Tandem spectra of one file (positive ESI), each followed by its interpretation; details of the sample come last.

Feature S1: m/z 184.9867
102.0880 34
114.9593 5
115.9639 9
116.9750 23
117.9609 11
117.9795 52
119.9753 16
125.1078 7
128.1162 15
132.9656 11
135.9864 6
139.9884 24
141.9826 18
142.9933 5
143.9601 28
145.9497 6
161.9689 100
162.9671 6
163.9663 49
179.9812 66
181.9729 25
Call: Likely inorganic or metal-containing ion. (p = 0.80). RT 12.4 min.

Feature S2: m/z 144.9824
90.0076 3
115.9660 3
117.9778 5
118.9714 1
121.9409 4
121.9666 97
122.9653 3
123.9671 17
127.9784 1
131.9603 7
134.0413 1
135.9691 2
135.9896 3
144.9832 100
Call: Likely inorganic or metal-containing ion. (p = 0.80). RT 12.6 min.

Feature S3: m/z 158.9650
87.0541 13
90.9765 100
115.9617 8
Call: Likely inorganic or metal-containing ion. A better scan would help confirm this. (p = 0.53). RT 12.7 min.

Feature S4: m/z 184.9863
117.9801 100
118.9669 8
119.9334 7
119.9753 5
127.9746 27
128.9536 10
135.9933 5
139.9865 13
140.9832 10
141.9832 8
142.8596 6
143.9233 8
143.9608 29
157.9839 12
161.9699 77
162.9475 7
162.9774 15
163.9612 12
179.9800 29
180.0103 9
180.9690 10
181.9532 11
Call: Likely inorganic or metal-containing ion. (p = 0.80). RT 12.4 min.

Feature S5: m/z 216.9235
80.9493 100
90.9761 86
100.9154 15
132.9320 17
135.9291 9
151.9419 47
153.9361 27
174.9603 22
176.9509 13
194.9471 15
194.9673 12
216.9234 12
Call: Likely inorganic or metal-containing ion. A better scan would help confirm this. (p = 0.75). RT 12.6 min.

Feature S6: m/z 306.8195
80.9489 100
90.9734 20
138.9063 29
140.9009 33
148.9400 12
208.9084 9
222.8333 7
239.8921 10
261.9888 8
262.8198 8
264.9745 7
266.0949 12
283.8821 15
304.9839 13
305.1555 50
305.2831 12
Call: Likely inorganic or metal-containing ion. (p = 0.80). RT 12.8 min.

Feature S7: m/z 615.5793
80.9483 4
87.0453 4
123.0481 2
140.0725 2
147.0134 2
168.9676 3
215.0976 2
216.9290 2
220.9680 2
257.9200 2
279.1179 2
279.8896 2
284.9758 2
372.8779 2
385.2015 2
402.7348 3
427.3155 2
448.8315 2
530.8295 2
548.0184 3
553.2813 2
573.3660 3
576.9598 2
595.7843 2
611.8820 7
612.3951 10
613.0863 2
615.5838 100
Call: Ion formula C38H76N2NaO2+; adduct and structure open. Another ion of the same compound would help confirm this. RT 12.4 min.

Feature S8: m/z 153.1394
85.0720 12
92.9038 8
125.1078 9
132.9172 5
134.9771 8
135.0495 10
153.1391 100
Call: Best ion formula, uncertain: C9H17N2+. RT 12.8 min.

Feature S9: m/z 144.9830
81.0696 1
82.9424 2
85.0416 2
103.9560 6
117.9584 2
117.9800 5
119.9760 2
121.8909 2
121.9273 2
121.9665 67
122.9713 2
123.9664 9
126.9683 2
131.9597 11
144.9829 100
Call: Likely inorganic or metal-containing ion. (p = 0.80). RT 12.6 min.

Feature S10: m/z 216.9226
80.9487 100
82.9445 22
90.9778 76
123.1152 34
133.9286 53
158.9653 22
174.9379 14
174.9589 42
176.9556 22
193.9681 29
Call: Likely inorganic or metal-containing ion. (p = 0.80). RT 12.5 min.

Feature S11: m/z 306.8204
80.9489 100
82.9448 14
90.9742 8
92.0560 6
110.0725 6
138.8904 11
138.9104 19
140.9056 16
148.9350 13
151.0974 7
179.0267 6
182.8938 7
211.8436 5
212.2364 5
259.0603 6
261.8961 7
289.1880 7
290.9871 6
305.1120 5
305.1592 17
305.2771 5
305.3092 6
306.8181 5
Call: Likely inorganic or metal-containing ion. A better scan would help confirm this. (p = 0.78). RT 12.8 min.

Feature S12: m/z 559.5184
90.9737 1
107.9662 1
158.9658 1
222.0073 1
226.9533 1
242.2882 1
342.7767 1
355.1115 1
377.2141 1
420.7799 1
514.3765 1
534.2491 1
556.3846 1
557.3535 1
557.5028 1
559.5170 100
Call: Ion formula C34H68N2NaO2+; adduct and structure open. Another ion of the same compound would help confirm this. RT 12.7 min.

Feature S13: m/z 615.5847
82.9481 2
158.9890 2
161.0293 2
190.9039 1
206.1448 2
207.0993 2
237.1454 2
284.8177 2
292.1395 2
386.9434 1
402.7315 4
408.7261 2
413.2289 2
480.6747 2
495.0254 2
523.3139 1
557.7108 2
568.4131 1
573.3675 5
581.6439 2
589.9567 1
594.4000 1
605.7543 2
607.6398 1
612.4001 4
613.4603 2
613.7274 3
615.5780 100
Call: Best ion formula, uncertain: C38H76N2NaO2+. Another ion of the same compound would help confirm this. RT 12.3 min.

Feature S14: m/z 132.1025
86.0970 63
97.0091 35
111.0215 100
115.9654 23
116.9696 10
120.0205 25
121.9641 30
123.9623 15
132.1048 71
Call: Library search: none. No formula scored well. Precursor loses CH2O2 to 86.0970. RT 12.6 min.

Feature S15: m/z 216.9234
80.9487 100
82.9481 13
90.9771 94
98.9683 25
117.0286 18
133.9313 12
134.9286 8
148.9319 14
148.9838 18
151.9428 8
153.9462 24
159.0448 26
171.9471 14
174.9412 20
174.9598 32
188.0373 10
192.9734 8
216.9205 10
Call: Reads as salt cluster ion (C2O2ClF3Na3+). A better scan would help confirm this. (p = 0.95). RT 12.6 min.

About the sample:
Sample origin: Mus musculus
MS platform: maXis
Treatment: saline, Streptococcus
Material: serum
Project: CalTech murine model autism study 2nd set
